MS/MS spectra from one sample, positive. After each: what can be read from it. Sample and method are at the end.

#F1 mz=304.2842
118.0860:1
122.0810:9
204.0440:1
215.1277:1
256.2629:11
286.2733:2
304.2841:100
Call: Tentatively N,N-bis(2-hydroxyethyl)tridecan-1-amine oxide, CCCCCCCCCCCCC[N+]([O-])(CCO)CCO or a related isomer (C17H37NO3, [M+H]+). Likely class: Organonitrogen compounds. (p = 0.52). Retention 1.8 min.
Structure candidates for C17H37NO3 [M+H]+, most likely first: N,N-bis(2-hydroxyethyl)tridecan-1-amine oxide, CCCCCCCCCCCCC[N+]([O-])(CCO)CCO 0.39; none of these 0.61
Annotated peaks: m/z 118.0860 C5H12NO2+; m/z 122.0810 C4H12NO3+; m/z 256.2629 C16H34NO+ (loss of CH4O2); m/z 286.2733 C17H36NO2+ (loss of H2O); m/z 304.2841 precursor

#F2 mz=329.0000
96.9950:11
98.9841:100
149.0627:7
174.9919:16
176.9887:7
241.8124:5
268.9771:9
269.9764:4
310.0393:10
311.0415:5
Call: Best ion formula, uncertain: C10H14KN2O4S2+. (p = 0.50). Retention 1.9 min.
Structure candidates for C10H14N2O4S2 [M+K]+, most likely first: sultiame, NS(=O)(=O)c1ccc(N2CCCCS2(=O)=O)cc1 0.43; none of these 0.57
Annotated peaks: m/z 96.9950 CH5O3S+; m/z 98.9841 C2H4KO2+; m/z 149.0627 C6H13O2S+; m/z 176.9887 C6H6KN2S+

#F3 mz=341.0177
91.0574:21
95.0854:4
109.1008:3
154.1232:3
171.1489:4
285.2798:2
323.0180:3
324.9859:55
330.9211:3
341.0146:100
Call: Fragments with one fitting formula: 109.1008 C8H13+, 95.0854 C7H11+. Tentative formulas, best first: C14H14ClN2O2S2+ (51% of fragment height). Retention 1.9 min.

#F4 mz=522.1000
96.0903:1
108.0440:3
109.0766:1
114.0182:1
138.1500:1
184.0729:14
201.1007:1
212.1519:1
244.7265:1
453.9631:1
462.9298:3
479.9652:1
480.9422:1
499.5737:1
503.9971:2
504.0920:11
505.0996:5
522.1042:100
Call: Mass differences fit H2O to 504.0920. Fragments with one fitting formula: 114.0182 C4H4NO3+, 109.0766 C6H9N2+. Retention 2.1 min.

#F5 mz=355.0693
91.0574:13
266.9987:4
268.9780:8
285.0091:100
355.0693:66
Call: Likely siloxane background ion. (p = 0.95). Retention 2.2 min.

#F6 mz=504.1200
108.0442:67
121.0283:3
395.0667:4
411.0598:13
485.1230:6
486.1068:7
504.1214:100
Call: No annotation. Retention 2.4 min.

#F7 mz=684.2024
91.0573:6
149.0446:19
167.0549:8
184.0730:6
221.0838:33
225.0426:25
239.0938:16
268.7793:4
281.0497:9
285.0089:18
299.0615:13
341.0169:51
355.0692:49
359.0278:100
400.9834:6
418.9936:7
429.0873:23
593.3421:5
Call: Likely siloxane background ion. (p = 0.95). Retention 2.5 min.

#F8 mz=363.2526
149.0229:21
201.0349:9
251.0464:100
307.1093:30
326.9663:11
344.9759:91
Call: Best ion formula, uncertain: C22H35O4+. Some main peaks are unassigned, so the spectrum may be mixed. Retention 2.5 min.

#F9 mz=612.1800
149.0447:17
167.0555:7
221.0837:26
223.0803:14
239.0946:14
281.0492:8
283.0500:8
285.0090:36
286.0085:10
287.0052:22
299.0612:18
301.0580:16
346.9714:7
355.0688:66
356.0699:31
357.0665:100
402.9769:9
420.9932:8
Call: Likely siloxane background ion. This scan alone may not settle the call. (p = 0.73). Retention 2.6 min.

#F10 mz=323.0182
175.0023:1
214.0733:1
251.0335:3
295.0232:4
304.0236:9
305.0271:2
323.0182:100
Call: Best ion formula, uncertain: C9H13N2O7P2+. This scan alone may not settle the call. Retention 2.6 min.

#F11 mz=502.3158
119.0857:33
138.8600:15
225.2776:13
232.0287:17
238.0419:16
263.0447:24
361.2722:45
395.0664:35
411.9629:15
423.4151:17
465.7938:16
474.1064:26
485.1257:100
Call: Best ion formula, uncertain: C29H44NO6+. This scan alone may not settle the call. Retention 2.7 min.

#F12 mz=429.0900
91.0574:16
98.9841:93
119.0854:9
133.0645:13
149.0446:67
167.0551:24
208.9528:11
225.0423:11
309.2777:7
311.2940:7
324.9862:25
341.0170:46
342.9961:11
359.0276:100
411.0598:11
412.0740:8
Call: Likely siloxane background ion. (p = 0.95). Retention 2.7 min.

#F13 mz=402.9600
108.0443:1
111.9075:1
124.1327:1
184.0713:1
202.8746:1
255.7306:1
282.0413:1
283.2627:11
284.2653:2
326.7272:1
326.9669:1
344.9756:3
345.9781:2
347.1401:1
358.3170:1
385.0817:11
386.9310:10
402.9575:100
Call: Likely inorganic or metal-containing ion. This scan alone may not settle the call. (p = 0.62). Retention 3.1 min.

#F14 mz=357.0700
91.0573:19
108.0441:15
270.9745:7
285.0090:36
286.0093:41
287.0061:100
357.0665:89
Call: Likely inorganic or metal-containing ion. This scan alone may not settle the call. (p = 0.77). Retention 3.2 min.

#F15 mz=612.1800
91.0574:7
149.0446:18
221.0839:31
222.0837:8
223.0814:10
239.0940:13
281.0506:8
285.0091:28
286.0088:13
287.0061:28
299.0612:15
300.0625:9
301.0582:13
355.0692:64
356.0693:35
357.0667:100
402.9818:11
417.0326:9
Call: Likely siloxane background ion. This scan alone may not settle the call. (p = 0.82). Retention 3.5 min.

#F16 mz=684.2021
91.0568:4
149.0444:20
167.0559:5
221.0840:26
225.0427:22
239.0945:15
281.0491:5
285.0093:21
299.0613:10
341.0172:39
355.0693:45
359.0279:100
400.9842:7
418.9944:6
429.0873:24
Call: Likely siloxane background ion. (p = 0.95). Retention 3.6 min.

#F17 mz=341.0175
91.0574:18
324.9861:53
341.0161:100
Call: Likely inorganic or metal-containing ion. This scan alone may not settle the call. (p = 0.78). Retention 3.6 min.

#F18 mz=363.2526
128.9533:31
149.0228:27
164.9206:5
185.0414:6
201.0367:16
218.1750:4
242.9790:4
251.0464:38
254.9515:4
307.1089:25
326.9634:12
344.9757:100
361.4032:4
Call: Best ion formula, uncertain: C22H35O4+. Some main peaks are unassigned, so the spectrum may be mixed. Retention 3.8 min.

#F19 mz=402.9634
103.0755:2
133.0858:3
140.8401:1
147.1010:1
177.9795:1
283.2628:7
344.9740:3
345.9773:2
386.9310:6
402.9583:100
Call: Likely inorganic or metal-containing ion. (p = 0.80). Retention 4.2 min.

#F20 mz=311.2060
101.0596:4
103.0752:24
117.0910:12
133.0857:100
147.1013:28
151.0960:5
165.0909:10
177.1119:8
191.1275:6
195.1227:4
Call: Likely formula C14H30O7 ([M+H]+, ion C14H31O7+). Likely class: Organooxygen compounds. (p = 0.88). Retention 4.5 min.
Structure candidates for C14H30O7 [M+H]+, most likely first: COCCOCCOCCOCCOCCOCCOC 0.24; OCCCOCCOCCOCCOCCOCCCO 0.06; CC(O)COC(C)COCCOCCOCCOCCO (in silico) 0.03; CC(O)COCCOCCOCCOCCOCC(C)O (in silico) 0.03; none of these 0.64
Annotated peaks: m/z 101.0596 C5H9O2+; m/z 103.0752 C5H11O2+; m/z 117.0910 C6H13O2+; m/z 133.0857 C6H13O3+; m/z 147.1013 C7H15O3+; m/z 151.0960 C6H15O4+; m/z 165.0909 C10H13O2+; m/z 177.1119 C8H17O4+; m/z 191.1275 C9H19O4+; m/z 195.1227 C8H19O5+

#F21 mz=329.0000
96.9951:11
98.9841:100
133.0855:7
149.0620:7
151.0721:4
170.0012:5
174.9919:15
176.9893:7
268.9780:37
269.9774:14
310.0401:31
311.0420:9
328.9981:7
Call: Best ion formula, uncertain: C10H14KN2O4S2+. (p = 0.50). Retention 4.9 min.
Structure candidates for C10H14N2O4S2 [M+K]+, most likely first: sultiame, NS(=O)(=O)c1ccc(N2CCCCS2(=O)=O)cc1 0.42; none of these 0.58
Annotated peaks: m/z 96.9951 CH5O3S+; m/z 98.9841 C2H4KO2+; m/z 133.0855 C6H13O3+; m/z 149.0620 C6H13O2S+; m/z 151.0721 C4H11N2O4+; m/z 269.9774 C9H11KO3S2+•

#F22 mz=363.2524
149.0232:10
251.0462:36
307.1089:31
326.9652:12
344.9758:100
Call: Best ion formula, uncertain: C22H35O4+. Some main peaks are unassigned, so the spectrum may be mixed. Retention 5.0 min.

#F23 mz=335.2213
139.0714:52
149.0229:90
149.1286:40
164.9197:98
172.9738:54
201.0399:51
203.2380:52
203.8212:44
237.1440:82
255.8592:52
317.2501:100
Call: Best ion formula, uncertain: C20H31O4+. This scan alone may not settle the call. Retention 5.1 min.

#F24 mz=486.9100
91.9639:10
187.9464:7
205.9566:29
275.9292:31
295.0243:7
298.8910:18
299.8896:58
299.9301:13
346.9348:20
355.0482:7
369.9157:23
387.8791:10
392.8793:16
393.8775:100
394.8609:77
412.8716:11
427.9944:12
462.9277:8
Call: Likely inorganic or metal-containing ion. (p = 0.65). Retention 5.2 min.

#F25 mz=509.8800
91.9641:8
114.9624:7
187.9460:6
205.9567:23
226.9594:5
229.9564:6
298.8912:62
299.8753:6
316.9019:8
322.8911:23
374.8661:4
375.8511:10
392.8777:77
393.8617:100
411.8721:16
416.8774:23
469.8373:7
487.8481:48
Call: Likely inorganic or metal-containing ion. (p = 0.80). Retention 5.3 min.

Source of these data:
Organism or sample type: Homo sapiens
Instrument: LTQ Orbitrap Velos
Preparation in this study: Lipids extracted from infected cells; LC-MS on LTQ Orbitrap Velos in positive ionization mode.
Sample metadata: material: cells; dose: MOI 5; treatment: icSARS-CoV infection; strain: 2B4; method: lipidomics, positive ionization, LTQ Orbitrap Velos; time: 36 h post-infection
Title: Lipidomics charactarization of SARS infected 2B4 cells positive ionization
Tags: proteomics
